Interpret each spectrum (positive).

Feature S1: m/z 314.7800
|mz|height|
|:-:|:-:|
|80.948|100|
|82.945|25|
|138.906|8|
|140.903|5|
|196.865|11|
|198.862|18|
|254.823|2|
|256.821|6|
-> Reads as inorganic or metal-containing ion. RT = 0.7 min Collision energy 22.5.

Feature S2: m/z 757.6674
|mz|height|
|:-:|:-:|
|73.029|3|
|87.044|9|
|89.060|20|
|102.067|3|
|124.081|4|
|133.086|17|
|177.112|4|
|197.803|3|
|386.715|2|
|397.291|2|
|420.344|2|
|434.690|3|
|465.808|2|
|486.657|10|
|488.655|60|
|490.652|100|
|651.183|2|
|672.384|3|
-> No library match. No confident formula. By mass alone: 89.060 C4H9O2+, 87.044 C4H7O2+. RT = 0.7 min Collision energy 22.5.

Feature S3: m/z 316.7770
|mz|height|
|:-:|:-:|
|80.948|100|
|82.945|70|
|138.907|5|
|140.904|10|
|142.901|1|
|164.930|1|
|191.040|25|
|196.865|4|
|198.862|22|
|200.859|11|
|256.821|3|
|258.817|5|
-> Reads as inorganic or metal-containing ion. RT = 0.7 min Collision energy 22.5.

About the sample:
Sample origin: Homo sapiens
Acquired on: Thermo Q Exactive Orbitrap
Run details: material: HepG2 cells; strain: HepG2; time: 24 h; method: Reversed phase; Acquity CSH C18 (100 x 2.1mm, 1.7um); treatment: desaturase inhibitor
Project: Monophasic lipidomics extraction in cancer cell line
